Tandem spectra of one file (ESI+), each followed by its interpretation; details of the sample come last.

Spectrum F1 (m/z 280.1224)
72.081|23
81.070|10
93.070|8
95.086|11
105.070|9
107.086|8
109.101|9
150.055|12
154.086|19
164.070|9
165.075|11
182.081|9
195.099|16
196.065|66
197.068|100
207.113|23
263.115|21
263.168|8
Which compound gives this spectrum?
Ion formula probably C12H18N5OS+. This spectrum alone may not be enough to confirm it. Retention time: 576 s.

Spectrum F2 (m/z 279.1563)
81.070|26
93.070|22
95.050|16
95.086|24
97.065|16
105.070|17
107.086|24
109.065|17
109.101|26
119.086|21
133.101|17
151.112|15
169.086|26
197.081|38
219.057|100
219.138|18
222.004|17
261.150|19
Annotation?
Assigned ions: 169.086 C9H13O3+, 109.101 C8H13+, 81.070 C6H9+. Likely formula C14H24O4 ([M+Na]+, ion C14H24NaO4+). Retention time: 603 s.

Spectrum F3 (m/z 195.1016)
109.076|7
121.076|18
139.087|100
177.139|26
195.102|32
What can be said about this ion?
Ion formula probably C11H15O3+. Some main peaks are unassigned, so the spectrum may be mixed. Retention time: 597 s.

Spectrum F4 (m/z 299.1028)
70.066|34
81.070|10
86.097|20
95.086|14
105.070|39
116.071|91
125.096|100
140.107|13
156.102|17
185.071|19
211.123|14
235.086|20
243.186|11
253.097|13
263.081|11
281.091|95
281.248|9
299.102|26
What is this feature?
Fragments: 105.070 C8H9+, 70.066 C4H8N+. Likely formula C16H14N2O4 ([M+H]+, ion C16H15N2O4+). Retention time: 568 s.

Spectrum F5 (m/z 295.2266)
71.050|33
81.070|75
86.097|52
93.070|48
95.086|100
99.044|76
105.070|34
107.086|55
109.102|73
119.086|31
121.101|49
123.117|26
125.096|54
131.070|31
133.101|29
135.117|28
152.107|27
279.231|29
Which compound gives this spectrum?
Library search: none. No confident formula. Low-mass fragments fit 99.044 C5H7O2+, 95.086 C7H11+, 81.070 C6H9+. Retention time: 610 s.

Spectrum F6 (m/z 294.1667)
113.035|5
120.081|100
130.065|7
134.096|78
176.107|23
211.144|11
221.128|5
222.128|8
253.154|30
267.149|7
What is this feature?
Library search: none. No confident formula. Retention time: 571 s.

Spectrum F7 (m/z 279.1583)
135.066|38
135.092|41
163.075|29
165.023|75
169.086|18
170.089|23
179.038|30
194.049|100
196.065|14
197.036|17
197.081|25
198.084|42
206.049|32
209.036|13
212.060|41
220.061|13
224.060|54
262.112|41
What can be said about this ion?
Ion formula probably C16H23O4+. A better scan would help confirm this. Some main peaks are unassigned, so the spectrum may be mixed. Retention time: 569 s.

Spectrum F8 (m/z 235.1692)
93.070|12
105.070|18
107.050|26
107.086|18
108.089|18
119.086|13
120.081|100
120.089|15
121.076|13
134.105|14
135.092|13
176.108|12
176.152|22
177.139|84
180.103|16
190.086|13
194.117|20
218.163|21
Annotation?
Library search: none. No confident formula. Low-mass fragments fit 107.086 C8H11+, 107.050 C7H7O+, 105.070 C8H9+. Retention time: 584 s.

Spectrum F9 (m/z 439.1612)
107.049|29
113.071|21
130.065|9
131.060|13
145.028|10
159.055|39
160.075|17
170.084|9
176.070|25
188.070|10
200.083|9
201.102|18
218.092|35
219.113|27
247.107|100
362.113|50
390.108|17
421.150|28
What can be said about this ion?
[M+H]+ of C22H22N4O6; a weak lead is O-thaxtomin A, CN1C(=O)C(O)(Cc2ccccc2O)N(C)C(=O)C1Cc1c[nH]c2cccc([N+](=O)[O-])c12 or something close to it. Likely class: Carboxylic acids and derivatives. Retention time: 580 s.

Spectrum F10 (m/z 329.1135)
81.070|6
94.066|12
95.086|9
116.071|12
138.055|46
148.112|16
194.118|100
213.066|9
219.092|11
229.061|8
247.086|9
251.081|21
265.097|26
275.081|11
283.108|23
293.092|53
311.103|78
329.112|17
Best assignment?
Fragments: 311.103 C17H15N2O4+, 293.092 C17H13N2O3+, 138.055 C7H8NO2+. Likely formula C17H16N2O5 ([M+H]+, ion C17H17N2O5+). Retention time: 582 s.

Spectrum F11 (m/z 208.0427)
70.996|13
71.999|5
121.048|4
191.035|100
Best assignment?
Ion formula probably C10H10NO2S+. Some main peaks are unassigned, so the spectrum may be mixed. Retention time: 608 s.

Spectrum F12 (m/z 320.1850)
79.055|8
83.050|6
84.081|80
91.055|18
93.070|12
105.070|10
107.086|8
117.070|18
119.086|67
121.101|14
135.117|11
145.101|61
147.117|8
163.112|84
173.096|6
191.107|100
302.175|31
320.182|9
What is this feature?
Assigned ions: 191.107 C12H15O2+, 163.112 C11H15O+, 119.086 C9H11+, 84.081 C5H10N+. [M+H]+ of C18H25NO4; a weak lead is Coronatine, CCC1C=C(C(=O)NC2(C(=O)O)CC2CC)C2CCC(=O)C2C1 or something close to it. Retention time: 598 s.
Chance of each structure for C18H25NO4 [M+H]+: Coronatine, CCC1C=C(C(=O)NC2(C(=O)O)CC2CC)C2CCC(=O)C2C1, p=0.34 | CCC1C=C(C(=O)N2C(=O)OCC2C(C)C)C2CCC(=O)C2C1, p=0.05 | other, p=0.61

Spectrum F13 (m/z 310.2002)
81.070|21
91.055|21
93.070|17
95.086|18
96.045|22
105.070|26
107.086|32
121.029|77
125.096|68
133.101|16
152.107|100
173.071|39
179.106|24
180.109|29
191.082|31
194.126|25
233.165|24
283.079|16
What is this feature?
Assigned ions: 179.106 C11H15O2+, 152.107 C9H14NO+, 125.096 C8H13O+, 121.029 C7H5O2+, 107.086 C8H11+, 105.070 C8H9+. Ion formula probably C17H28NO4+. Retention time: 585 s.

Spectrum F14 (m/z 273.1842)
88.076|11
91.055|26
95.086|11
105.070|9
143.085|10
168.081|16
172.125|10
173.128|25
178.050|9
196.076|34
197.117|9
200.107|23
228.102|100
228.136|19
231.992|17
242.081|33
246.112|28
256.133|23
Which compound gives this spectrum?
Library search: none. No confident formula. Low-mass fragments fit 143.085 C11H11+, 95.086 C7H11+, 91.055 C7H7+. Retention time: 595 s.

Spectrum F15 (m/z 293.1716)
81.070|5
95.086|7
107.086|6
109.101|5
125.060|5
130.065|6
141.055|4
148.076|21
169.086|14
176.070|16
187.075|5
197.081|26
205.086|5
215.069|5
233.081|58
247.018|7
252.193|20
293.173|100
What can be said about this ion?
Ion formula probably C15H26NaO4+. A better scan would help confirm this. Retention time: 589 s.

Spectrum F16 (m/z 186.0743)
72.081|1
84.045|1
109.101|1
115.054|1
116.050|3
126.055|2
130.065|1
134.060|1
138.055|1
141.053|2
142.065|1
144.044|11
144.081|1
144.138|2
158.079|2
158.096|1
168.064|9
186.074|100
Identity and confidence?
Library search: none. No confident formula. Precursor loses H2O to 168.064, CO to 158.079, CH3NO to 141.053. Low-mass fragments fit 138.055 C7H8NO2+, 126.055 C6H8NO2+. Retention time: 576 s.

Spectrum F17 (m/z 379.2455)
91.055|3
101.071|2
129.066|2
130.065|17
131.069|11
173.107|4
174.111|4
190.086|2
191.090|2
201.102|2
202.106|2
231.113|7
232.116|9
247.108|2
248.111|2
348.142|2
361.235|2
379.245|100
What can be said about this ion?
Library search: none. No confident formula. Precursor loses H2O to 361.235. Low-mass fragments fit 173.107 C11H13N2+, 130.065 C9H8N+, 91.055 C7H7+. Retention time: 593 s.

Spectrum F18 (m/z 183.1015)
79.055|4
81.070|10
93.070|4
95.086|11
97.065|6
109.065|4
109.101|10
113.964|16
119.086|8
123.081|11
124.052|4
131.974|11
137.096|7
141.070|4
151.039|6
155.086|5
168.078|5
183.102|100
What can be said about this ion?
Fragment formulas: 123.081 C8H11O+, 109.101 C8H13+, 95.086 C7H11+, 81.070 C6H9+. Likely formula C10H14O3 ([M+H]+, ion C10H15O3+). Retention time: 602 s.
Chance of each structure for C10H14O3 [M+H]+: Furfuryl pentanoate, CCCCC(=O)OCc1ccco1, p=0.14 | other, p=0.86

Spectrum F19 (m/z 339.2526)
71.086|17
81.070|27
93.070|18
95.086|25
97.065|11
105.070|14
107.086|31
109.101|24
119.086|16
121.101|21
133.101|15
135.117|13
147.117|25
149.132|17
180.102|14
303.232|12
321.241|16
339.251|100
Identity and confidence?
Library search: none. No confident formula. Precursor loses 2 H2O to 303.232. Low-mass fragments fit 107.086 C8H11+, 95.086 C7H11+, 81.070 C6H9+. Retention time: 606 s.

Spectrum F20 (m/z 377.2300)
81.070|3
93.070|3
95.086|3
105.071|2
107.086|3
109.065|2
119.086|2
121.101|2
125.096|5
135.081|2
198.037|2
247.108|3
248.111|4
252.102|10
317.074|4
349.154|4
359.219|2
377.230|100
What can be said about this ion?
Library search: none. No confident formula. Low-mass fragments fit 125.096 C8H13O+, 107.086 C8H11+, 95.086 C7H11+. Retention time: 573 s.

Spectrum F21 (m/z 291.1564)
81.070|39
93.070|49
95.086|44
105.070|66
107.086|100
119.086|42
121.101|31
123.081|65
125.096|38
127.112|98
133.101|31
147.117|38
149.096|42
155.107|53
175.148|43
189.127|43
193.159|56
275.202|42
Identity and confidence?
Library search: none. No confident formula. Low-mass fragments fit 127.112 C8H15O+, 107.086 C8H11+, 105.070 C8H9+. Retention time: 579 s.

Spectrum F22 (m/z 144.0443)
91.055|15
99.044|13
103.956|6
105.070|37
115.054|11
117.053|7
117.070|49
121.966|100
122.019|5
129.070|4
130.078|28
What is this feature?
Ion formula probably C9H6NO+. This spectrum alone may not be enough to confirm it. Some main peaks are unassigned, so the spectrum may be mixed. Retention time: 600 s.

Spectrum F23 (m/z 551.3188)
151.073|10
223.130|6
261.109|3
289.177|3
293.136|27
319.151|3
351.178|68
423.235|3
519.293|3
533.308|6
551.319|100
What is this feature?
Peaks explained: 351.178 C17H28NaO6+, 293.136 C14H22NaO5+. Likely formula C28H48O9 ([M+Na]+, ion C28H48NaO9+). Retention time: 593 s.

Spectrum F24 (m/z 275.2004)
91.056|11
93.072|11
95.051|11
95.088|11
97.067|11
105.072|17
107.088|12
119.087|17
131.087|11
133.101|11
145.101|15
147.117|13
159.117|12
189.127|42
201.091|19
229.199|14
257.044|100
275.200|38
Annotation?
Fragments: 189.127 C13H17O+, 159.117 C12H15+, 147.117 C11H15+, 145.101 C11H13+. Ion formula probably C18H27O2+. Some main peaks are unassigned, so the spectrum may be mixed. Retention time: 578 s.

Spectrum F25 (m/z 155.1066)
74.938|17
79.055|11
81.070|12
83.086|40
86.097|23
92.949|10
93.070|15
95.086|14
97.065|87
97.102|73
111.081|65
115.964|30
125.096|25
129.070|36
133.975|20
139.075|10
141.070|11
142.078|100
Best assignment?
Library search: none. No confident formula. Precursor loses CH2O to 125.096, C2H4O2 to 95.086. Low-mass fragments fit 111.081 C7H11O+, 97.102 C7H13+, 97.065 C6H9O+. Retention time: 594 s.

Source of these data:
Species: Streptomyces scabies
Mass spectrometer: Q Exactive
Sample: medium: MYM; genotype: wild type; extract: methanol
Data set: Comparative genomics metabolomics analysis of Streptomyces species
